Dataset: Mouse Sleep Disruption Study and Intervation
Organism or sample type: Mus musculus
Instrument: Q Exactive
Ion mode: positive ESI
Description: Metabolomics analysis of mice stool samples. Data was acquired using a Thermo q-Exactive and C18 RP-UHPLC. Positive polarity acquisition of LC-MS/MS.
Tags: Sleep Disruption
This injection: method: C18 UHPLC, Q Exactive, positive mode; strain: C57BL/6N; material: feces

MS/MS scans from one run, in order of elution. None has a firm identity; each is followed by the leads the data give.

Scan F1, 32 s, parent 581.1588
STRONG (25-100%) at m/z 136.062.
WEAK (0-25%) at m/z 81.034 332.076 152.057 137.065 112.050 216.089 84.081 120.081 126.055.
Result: [M+H]+ of C20H25N10O9P; a weak lead is Nc1nc2c(ncn2C2CC(OP(=O)(O)OCC3OC(n4cnc5c(N)ncnc54)CC3O)C(CO)O2)c(=O)[nH]1 or something close to it. Class: Purine nucleotides. (p = 0.52).
Peak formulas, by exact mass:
- 81.034 C5H5O+
- 112.050 C4H6N3O+
- 136.062 C5H6N5+
- 152.057 C5H6N5O+
Ranked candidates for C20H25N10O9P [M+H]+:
- Nc1nc2c(ncn2C2CC(OP(=O)(O)OCC3OC(n4cnc5c(N)ncnc54)CC3O)C(CO)O2)c(=O)[nH]1, p=0.23
- Nc1nc2c(ncn2C2CC(O)C(COP(=O)(O)OC3CC(n4cnc5c(N)ncnc54)OC3CO)O2)c(=O)[nH]1, p=0.21
- Nc1nc2c(ncn2C2CC(O)C(COP(=O)(O)OCC3OC(n4cnc5c(N)ncnc54)CC3O)O2)c(=O)[nH]1, p=0.06
- not listed, p=0.50

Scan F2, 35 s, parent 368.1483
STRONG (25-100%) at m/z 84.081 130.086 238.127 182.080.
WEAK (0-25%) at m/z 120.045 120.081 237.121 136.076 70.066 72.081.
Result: By mass alone: 136.076 C8H10NO+, 130.086 C6H12NO2+, 120.081 C8H10N+, 84.081 C5H10N+, 72.081 C4H10N+, 70.066 C4H8N+. Candidate ion formulas, none certain: C13H26N3O7S+, score 0.10.

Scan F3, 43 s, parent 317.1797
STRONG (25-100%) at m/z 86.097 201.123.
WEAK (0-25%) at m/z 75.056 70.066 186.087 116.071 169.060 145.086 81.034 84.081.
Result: Likely formula C13H24N4O5 ([M+H]+, ion C13H25N4O5+). (p = 0.80).
Peak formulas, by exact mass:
- 70.066 C4H8N+
- 75.056 C2H7N2O+
- 81.034 C5H5O+
- 84.081 C5H10N+
- 86.097 C5H12N+
- 116.071 C5H10NO2+
- 145.086 C7H13O3+
- 169.060 C7H9N2O3+
- 186.087 C7H12N3O3+
- 201.123 C9H17N2O3+

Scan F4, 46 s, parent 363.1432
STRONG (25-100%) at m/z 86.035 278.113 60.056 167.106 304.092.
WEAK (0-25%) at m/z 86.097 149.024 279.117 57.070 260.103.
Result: By mass alone: 86.097 C5H12N+, 57.070 C4H9+.

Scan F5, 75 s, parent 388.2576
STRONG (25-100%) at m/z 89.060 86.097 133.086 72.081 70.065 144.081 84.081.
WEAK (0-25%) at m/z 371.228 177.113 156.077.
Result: Likely formula C20H35N3O3 ([M+Na]+, ion C20H35N3NaO3+). A better scan would help confirm this. (p = 0.71).
Peak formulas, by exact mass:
- 70.065 C4H8N+
- 72.081 C4H10N+
- 84.081 C5H10N+
- 86.097 C5H12N+
- 144.081 C10H10N+
- 156.077 C6H10N3O2+

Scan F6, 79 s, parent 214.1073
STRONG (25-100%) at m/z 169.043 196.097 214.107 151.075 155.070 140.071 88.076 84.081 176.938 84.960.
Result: Ion formula C10H16NO4+; adduct and structure open. (p = 1.00).
Peak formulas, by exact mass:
- 84.081 C5H10N+
- 88.076 C4H10NO+
- 140.071 C7H10NO2+ (loss of C3H6O2)
- 151.075 C9H11O2+ (loss of CH5NO2)
- 155.070 C8H11O3+ (loss of C2H5NO)
- 196.097 C10H14NO3+ (loss of H2O)
- 214.107 C10H16NO4+ precursor
Ranked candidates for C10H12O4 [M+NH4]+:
- Cantharidin, CC12C(=O)OC(=O)C1(C)C1CCC2O1, p=0.11
- not listed, p=0.89

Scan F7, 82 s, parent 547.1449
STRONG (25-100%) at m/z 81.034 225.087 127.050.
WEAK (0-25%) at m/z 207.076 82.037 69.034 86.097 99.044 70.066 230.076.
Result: [M+H]+ of C20H27N4O12P; best candidate, uncertain: Cc1cn(C2CC(O)C(COP(=O)(O)OC3CC(n4cc(C)c(=O)[nH]c4=O)OC3CO)O2)c(=O)[nH]c1=O. (p = 0.54).
Peak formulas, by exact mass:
- 81.034 C5H5O+
- 127.050 C5H7N2O2+
- 207.076 C10H11N2O3+
- 225.087 C10H13N2O4+

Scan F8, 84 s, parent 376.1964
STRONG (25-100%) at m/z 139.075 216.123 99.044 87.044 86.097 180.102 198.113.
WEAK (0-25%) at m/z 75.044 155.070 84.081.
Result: Best ion formula, uncertain: C17H30NO8+. (p = 0.69).
Peak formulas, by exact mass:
- 75.044 C3H7O2+
- 84.081 C5H10N+
- 86.097 C5H12N+
- 87.044 C4H7O2+
- 99.044 C5H7O2+
- 139.075 C8H11O2+
- 155.070 C8H11O3+
- 180.102 C10H14NO2+
- 198.113 C10H16NO3+
- 216.123 C10H18NO4+

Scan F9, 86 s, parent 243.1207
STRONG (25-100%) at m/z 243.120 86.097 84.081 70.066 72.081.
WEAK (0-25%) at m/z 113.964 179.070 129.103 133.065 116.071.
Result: By mass alone: 86.097 C5H12N+, 84.081 C5H10N+, 72.081 C4H10N+, 70.066 C4H8N+.

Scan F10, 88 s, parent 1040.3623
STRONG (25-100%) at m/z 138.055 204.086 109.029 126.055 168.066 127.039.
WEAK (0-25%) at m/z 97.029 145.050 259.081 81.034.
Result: By mass alone: 138.055 C7H8NO2+, 109.029 C6H5O2+, 97.029 C5H5O2+, 81.034 C5H5O+.

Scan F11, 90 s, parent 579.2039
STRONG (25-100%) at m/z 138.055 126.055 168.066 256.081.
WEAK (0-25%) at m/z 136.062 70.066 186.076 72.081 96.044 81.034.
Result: By mass alone: 168.066 C8H10NO3+, 138.055 C7H8NO2+, 136.062 C5H6N5+, 126.055 C6H8NO2+, 81.034 C5H5O+, 72.081 C4H10N+, 70.066 C4H8N+.

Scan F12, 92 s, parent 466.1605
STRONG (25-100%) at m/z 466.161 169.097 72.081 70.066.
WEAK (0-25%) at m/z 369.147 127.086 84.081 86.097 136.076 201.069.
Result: By mass alone: 136.076 C8H10NO+, 86.097 C5H12N+, 84.081 C5H10N+, 72.081 C4H10N+, 70.066 C4H8N+. Candidate ion formulas, none certain: C24H24N3O7+, score 0.34.

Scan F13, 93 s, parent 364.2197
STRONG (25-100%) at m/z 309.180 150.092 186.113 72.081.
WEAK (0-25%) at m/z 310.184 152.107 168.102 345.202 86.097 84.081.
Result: By mass alone: 152.107 C9H14NO+, 150.092 C9H12NO+, 86.097 C5H12N+, 84.081 C5H10N+, 72.081 C4H10N+.

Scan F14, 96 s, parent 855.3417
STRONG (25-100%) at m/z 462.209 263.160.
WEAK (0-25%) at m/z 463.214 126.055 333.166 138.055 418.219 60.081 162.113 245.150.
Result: By mass alone: 162.113 C7H16NO3+, 138.055 C7H8NO2+, 126.055 C6H8NO2+, 60.081 C3H10N+.

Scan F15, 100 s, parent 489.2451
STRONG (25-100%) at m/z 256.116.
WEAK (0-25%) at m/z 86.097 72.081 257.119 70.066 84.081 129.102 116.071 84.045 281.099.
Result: By mass alone: 86.097 C5H12N+, 84.081 C5H10N+, 72.081 C4H10N+, 70.066 C4H8N+. Candidate ion formulas, none certain: C22H37N2O10+, score 0.20.

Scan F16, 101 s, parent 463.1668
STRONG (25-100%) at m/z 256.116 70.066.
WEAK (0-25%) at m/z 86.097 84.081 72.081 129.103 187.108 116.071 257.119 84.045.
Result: By mass alone: 129.103 C6H13N2O+, 116.071 C5H10NO2+, 86.097 C5H12N+, 84.081 C5H10N+, 84.045 C4H6NO+, 72.081 C4H10N+, 70.066 C4H8N+. Candidate ion formulas, none certain: C17H27N4O11+, score 0.42.

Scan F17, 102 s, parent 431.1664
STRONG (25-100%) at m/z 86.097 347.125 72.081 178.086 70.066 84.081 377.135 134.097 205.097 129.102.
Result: Losses from the precursor: 3 H2O to 377.135. Candidate ion formulas, none certain: C18H27N2O10+, score 0.81. The first would be C18H26N2O10 as [M+H]+. Assuming C18H27N2O10+: fragment formulas: 377.135 C18H21N2O7+, 347.125 C17H19N2O6+, 205.097 C11H13N2O2+, 178.086 C10H12NO2+, 134.097 C9H12N+, 129.102 C6H13N2O+, 86.097 C5H12N+, 84.081 C5H10N+, 72.081 C4H10N+, 70.066 C4H8N+.

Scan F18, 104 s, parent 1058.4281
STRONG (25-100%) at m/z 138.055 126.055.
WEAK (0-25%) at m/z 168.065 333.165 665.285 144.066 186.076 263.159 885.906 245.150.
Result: [M+NH4]+ of C40H68N2O29; a weak lead is CC(=O)NC1C(OC2C(COC3OC(C)C(O)C(O)C3O)OC(O)C(NC(C)=O)C2OC2OC(C)C(O)C(O)C2O)OC(CO)C(O)C1OC1OC(COC2OC(CO)C(O)C(O)C2O)C(O)C(O)C1O or something close to it. (p = 0.50).
Peak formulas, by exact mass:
- 126.055 C6H8NO2+
- 138.055 C7H8NO2+
- 144.066 C6H10NO3+
- 168.065 C8H10NO3+
- 186.076 C8H12NO4+
- 245.150 C11H21N2O4+
- 665.285 C26H49O19+

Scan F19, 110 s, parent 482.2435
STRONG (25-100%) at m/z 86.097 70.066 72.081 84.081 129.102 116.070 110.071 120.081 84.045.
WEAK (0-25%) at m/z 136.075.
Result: By mass alone: 129.102 C6H13N2O+, 120.081 C8H10N+, 116.070 C5H10NO2+, 110.071 C5H8N3+, 86.097 C5H12N+, 84.081 C5H10N+, 84.045 C4H6NO+, 72.081 C4H10N+, 70.066 C4H8N+. Candidate ion formulas, none certain: C22H36N5O5S+, score 0.12.

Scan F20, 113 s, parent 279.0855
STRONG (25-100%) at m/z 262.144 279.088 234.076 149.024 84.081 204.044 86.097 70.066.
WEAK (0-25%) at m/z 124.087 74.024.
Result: By mass alone: 124.087 C6H10N3+, 86.097 C5H12N+, 84.081 C5H10N+, 74.024 C2H4NO2+, 70.066 C4H8N+.

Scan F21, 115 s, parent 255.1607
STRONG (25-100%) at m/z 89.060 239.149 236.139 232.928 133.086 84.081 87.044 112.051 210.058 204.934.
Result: By mass alone: 133.086 C6H13O3+, 89.060 C4H9O2+, 87.044 C4H7O2+, 84.081 C5H10N+.

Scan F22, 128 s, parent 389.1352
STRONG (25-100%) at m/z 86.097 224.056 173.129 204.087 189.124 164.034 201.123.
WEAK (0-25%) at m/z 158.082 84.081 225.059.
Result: By mass alone: 158.082 C7H12NO3+, 86.097 C5H12N+, 84.081 C5H10N+. Candidate ion formulas, none certain: C19H21N2O7+, score 0.34.

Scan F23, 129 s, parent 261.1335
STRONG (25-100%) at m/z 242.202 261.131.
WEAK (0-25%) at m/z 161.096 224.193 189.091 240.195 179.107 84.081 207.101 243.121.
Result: Losses from the precursor: 3 H2O to 207.101. By mass alone: 84.081 C5H10N+.

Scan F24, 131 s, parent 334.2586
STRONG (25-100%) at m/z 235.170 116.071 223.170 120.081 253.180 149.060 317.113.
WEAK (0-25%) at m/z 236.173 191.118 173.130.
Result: Best ion formula, uncertain: C17H36NO5+. (p = 0.78).
Peak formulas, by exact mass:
- 149.060 C9H9O2+
- 223.170 C14H23O2+
- 235.170 C15H23O2+ (loss of C2H13NO3)
- 253.180 C15H25O3+ (loss of C2H11NO2)

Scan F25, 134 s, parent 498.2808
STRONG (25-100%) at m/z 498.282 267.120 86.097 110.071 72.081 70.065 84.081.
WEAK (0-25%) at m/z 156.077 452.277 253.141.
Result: Losses from the precursor: CH2O2 to 452.277. Candidate ion formulas, none certain: C24H40N3O8+, score 0.68. The first would be C24H39N3O8 as [M+H]+. Assuming C24H40N3O8+: main product ions: 452.277 C23H38N3O6+, 156.077 C6H10N3O2+, 110.071 C5H8N3+, 86.097 C5H12N+, 84.081 C5H10N+, 72.081 C4H10N+, 70.065 C4H8N+.

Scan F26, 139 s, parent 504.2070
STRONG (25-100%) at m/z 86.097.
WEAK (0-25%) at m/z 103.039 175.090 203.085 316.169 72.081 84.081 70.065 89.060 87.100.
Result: By mass alone: 103.039 C4H7O3+, 86.097 C5H12N+, 72.081 C4H10N+.

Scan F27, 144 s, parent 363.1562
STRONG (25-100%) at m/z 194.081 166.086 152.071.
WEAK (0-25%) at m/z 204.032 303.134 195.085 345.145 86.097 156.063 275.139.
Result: Best ion formula, uncertain: C18H23N2O6+. (p = 0.50).
Peak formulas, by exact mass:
- 86.097 C5H12N+
- 152.071 C8H10NO2+
- 166.086 C9H12NO2+
- 194.081 C10H12NO3+
- 275.139 C15H19N2O3+ (loss of C3H4O3)
- 303.134 C16H19N2O4+ (loss of C2H4O2)
- 345.145 C18H21N2O5+ (loss of H2O)

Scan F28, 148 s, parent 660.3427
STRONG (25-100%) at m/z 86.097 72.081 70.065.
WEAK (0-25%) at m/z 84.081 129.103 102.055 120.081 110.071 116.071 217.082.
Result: Best ion formula, uncertain: C32H47N6O9+. The selected precursor is its M+1 isotope peak. (p = 0.53)

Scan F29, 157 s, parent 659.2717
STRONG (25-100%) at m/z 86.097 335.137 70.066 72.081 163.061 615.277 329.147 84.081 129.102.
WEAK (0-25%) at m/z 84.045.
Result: Best ion formula, uncertain: C33H40N4NaO9+. Another ion of the same compound would help confirm this. (p = 0.71).
Peak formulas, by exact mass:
- 70.066 C4H8N+
- 72.081 C4H10N+
- 84.045 C4H6NO+
- 84.081 C5H10N+
- 86.097 C5H12N+
- 129.102 C6H13N2O+
- 615.277 C32H40N4NaO7+ (loss of CO2)

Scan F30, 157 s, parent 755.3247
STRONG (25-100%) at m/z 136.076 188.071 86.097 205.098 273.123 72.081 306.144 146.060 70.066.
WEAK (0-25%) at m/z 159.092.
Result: Best ion formula, uncertain: C36H47N6O12+. (p = 0.70).
Peak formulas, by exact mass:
- 70.066 C4H8N+
- 72.081 C4H10N+
- 86.097 C5H12N+
- 136.076 C8H10NO+
- 146.060 C9H8NO+
- 159.092 C10H11N2+
- 188.071 C11H10NO2+
- 205.098 C11H13N2O2+
- 273.123 C15H17N2O3+
- 306.144 C15H20N3O4+

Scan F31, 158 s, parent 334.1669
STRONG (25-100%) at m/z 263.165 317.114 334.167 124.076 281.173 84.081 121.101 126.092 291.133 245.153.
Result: Best ion formula, uncertain: C18H24NO5+. A better scan would help confirm this. (p = 0.69).
Peak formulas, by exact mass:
- 245.153 C16H21O2+ (loss of C2H3NO3)
- 263.165 C16H23O3+ (loss of C2HNO2)
- 334.167 C18H24NO5+ precursor

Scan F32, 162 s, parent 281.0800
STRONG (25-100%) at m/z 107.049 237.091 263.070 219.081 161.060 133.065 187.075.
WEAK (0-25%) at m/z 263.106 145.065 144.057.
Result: Likely formula C17H12O4 ([M+H]+, ion C17H13O4+). (p = 0.89).
Peak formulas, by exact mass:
- 107.049 C7H7O+
- 133.065 C9H9O+
- 144.057 C10H8O+•
- 145.065 C10H9O+
- 161.060 C10H9O2+
- 219.081 C16H11O+ (loss of CH2O3)
- 237.091 C16H13O2+ (loss of CO2)
- 263.070 C17H11O3+ (loss of H2O)

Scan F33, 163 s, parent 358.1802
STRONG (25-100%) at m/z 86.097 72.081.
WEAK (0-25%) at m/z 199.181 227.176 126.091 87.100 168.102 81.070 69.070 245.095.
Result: Candidate ion formulas, none certain: C24H24NO2+, score 0.63; C16H28N3O4S+, score 0.13. Assuming C24H24NO2+: assigned ions: 168.102 C9H14NO2+, 126.091 C7H12NO+, 86.097 C5H12N+, 81.070 C6H9+, 72.081 C4H10N+.

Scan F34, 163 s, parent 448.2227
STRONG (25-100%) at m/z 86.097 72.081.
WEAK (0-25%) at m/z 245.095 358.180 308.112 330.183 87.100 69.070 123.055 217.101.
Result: By mass alone: 86.097 C5H12N+, 72.081 C4H10N+. Candidate ion formulas, none certain: C26H30N3O4+, score 0.40.
